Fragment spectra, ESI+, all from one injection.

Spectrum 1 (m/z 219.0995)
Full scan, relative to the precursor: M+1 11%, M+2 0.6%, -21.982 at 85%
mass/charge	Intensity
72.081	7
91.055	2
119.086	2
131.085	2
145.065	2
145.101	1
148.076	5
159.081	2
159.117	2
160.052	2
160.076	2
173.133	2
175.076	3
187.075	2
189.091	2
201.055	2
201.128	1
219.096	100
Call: Small ions: 145.101 C11H13+, 131.085 C10H11+, 119.086 C9H11+, 91.055 C7H7+, 72.081 C4H10N+. RT 5.7 min. Energy setting: 40.

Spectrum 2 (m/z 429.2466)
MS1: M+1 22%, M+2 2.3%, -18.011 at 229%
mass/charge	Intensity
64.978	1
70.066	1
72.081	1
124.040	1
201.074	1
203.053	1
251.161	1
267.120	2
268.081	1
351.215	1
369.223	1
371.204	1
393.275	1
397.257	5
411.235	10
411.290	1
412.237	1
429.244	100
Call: Small ions: 124.040 C6H6NO2+, 72.081 C4H10N+, 70.066 C4H8N+. RT 5.7 min. Energy setting: 40.

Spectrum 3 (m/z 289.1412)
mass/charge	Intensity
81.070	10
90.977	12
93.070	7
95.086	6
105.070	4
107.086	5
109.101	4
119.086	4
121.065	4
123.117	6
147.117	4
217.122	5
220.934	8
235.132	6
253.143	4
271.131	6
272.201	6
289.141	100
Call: Likely formula C15H22O4 ([M+Na]+, ion C15H22NaO4+). (p = 0.91) The spectrum may be mixed. RT 5.7 min. Energy setting: 40.
Peak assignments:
  81.070: C6H9+
  93.070: C7H9+
  95.086: C7H11+
  105.070: C8H9+
  107.086: C8H11+
  109.101: C8H13+
  119.086: C9H11+
  121.065: C8H9O+
  123.117: C9H15+
  147.117: C11H15+
  217.122: C14H17O2+
  235.132: C12H20NaO3+
  271.131: C15H20NaO3+
  289.141: precursor

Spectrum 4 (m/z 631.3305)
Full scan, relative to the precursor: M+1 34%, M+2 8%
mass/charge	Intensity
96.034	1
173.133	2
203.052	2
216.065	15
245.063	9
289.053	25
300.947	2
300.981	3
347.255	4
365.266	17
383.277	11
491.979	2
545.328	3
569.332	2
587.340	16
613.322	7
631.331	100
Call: Likely formula C29H52O13 ([M+Na]+, ion C29H52NaO13+). (p = 0.72). RT 5.7 min. Energy setting: 40.
Peak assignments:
  173.133: C13H17+
  245.063: C8H14NaO7+
  289.053: C9H14NaO9+
  365.266: C20H38NaO4+
  383.277: C20H40NaO5+
  545.328: C26H50NaO10+
  569.332: C28H50NaO10+
  587.340: C28H52NaO11+
  613.322: C29H50NaO12+
  631.331: precursor

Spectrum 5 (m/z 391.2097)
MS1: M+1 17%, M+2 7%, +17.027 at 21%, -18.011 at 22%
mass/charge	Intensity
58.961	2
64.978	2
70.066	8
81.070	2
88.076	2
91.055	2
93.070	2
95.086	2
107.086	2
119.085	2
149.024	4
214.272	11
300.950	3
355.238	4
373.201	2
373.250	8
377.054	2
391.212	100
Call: Losses from the precursor: H2O to 373.201. Small ions: 119.085 C9H11+, 107.086 C8H11+, 95.086 C7H11+, 93.070 C7H9+, 91.055 C7H7+, 88.076 C4H10NO+, 81.070 C6H9+, 70.066 C4H8N+. RT 5.7 min. Energy setting: 40.

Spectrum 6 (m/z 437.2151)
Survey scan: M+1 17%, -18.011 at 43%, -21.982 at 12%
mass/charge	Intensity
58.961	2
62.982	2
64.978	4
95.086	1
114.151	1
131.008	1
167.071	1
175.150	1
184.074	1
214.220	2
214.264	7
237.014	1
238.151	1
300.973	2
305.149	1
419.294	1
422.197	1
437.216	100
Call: Small ions: 95.086 C7H11+. RT 5.7 min. Energy setting: 40.

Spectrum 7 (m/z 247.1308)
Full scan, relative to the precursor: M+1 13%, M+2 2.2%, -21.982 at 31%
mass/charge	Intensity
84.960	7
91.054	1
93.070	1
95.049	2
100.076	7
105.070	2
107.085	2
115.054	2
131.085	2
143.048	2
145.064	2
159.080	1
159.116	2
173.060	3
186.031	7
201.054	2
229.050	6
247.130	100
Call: Small ions: 107.085 C8H11+, 105.070 C8H9+, 100.076 C5H10NO+, 93.070 C7H9+, 91.054 C7H7+. RT 5.7 min. Energy setting: 40.

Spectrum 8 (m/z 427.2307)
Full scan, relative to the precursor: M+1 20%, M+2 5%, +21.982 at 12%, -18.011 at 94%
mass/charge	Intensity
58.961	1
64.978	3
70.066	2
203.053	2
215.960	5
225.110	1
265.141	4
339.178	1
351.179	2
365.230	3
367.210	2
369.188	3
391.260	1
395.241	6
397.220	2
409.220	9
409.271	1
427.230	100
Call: Losses from the precursor: H2O to 409.220, CH2O to 397.220, C2H4O2 to 367.210. Small ions: 70.066 C4H8N+. RT 5.7 min. Energy setting: 40.

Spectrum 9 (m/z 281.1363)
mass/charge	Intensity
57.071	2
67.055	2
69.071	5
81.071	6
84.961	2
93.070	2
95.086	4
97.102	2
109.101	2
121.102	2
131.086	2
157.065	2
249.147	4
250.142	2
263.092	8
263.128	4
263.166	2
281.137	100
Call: Losses from the precursor: H2O to 263.128. Small ions: 131.086 C10H11+, 121.102 C9H13+, 109.101 C8H13+, 97.102 C7H13+, 95.086 C7H11+, 93.070 C7H9+, 81.071 C6H9+, 69.071 C5H9+, 57.071 C4H9+. The spectrum may be mixed. RT 5.8 min. Energy setting: 40.

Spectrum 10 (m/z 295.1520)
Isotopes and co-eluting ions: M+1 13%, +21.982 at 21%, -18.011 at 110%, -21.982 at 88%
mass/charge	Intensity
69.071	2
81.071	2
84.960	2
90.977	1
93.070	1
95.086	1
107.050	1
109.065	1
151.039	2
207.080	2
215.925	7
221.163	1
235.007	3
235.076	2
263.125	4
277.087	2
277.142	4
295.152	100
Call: Composition C14H24NaO5+; not identified further. This ion alone may not settle the call. (p = 0.97). RT 5.8 min. Energy setting: 40.
Peak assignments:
  69.071: C5H9+
  81.071: C6H9+
  93.070: C7H9+
  95.086: C7H11+
  107.050: C7H7O+
  109.065: C7H9O+
  151.039: C8H7O3+
  263.125: C13H20NaO4+
  277.142: C14H22NaO4+
  295.152: precursor

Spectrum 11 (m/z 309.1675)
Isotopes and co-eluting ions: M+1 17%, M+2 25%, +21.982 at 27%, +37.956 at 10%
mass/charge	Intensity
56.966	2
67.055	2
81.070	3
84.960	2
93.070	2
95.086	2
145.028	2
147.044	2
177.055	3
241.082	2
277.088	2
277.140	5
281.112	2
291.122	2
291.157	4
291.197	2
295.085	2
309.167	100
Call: Likely formula C15H26O5 ([M+Na]+, ion C15H26NaO5+). (p = 0.95). RT 5.8 min. Energy setting: 40.
Peak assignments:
  67.055: C5H7+
  81.070: C6H9+
  93.070: C7H9+
  95.086: C7H11+
  147.044: C9H7O2+
  291.157: C15H24NaO4+
  309.167: precursor

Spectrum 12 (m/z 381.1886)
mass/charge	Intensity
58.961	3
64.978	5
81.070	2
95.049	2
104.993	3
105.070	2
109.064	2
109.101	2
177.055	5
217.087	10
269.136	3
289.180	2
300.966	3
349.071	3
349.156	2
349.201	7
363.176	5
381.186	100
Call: Small ions: 109.101 C8H13+, 105.070 C8H9+, 95.049 C6H7O+, 81.070 C6H9+. The spectrum may be mixed. RT 5.8 min. Energy setting: 40.

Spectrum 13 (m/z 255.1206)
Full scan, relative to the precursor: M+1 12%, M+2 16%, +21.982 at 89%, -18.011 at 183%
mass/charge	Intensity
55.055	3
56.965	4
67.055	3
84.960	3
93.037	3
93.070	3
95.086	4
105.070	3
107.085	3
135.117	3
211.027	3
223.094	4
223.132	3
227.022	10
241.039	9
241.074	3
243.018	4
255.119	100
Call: Losses from the precursor: CH4O to 223.094. Small ions: 107.085 C8H11+, 105.070 C8H9+, 95.086 C7H11+, 93.070 C7H9+, 67.055 C5H7+, 55.055 C4H7+. RT 5.8 min. Energy setting: 40.

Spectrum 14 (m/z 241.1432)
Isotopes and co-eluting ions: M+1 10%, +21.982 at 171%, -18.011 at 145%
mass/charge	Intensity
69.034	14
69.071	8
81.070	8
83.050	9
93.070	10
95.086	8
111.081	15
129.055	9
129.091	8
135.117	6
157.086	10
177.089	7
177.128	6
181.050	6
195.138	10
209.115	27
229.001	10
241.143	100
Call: Composition C13H21O4+; not identified further. This scan alone may not settle the call. (p = 0.94). RT 5.8 min. Energy setting: 40.
Peak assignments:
  69.034: C4H5O+
  69.071: C5H9+
  81.070: C6H9+
  83.050: C5H7O+
  93.070: C7H9+
  95.086: C7H11+
  111.081: C7H11O+
  129.055: C6H9O3+
  129.091: C7H13O2+
  135.117: C10H15+
  157.086: C8H13O3+
  177.128: C12H17O+
  195.138: C12H19O2+
  241.143: precursor

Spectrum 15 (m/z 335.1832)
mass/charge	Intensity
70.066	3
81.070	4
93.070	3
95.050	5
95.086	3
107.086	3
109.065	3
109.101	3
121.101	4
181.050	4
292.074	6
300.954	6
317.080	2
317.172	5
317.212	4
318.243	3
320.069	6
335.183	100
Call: Small ions: 121.101 C9H13+, 109.101 C8H13+, 107.086 C8H11+, 95.086 C7H11+, 95.050 C6H7O+, 93.070 C7H9+, 81.070 C6H9+, 70.066 C4H8N+. The spectrum may be mixed. RT 5.8 min. Energy setting: 40.

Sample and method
Sample origin: Triticum aestivum
Mass spectrometer: Thermo Q Exactive HF-X Orbitrap
Extract: 80% methanol
Strain: Zhengmai 7698
Method: positive polarity, C18
Material: grain
Run details: cultivar: ZM7698; sample source: wheat grains
Title: Comparative untargeted metabolomics analysis the wheat grains in cultivars zhengmai 7698 and zhoumai 22
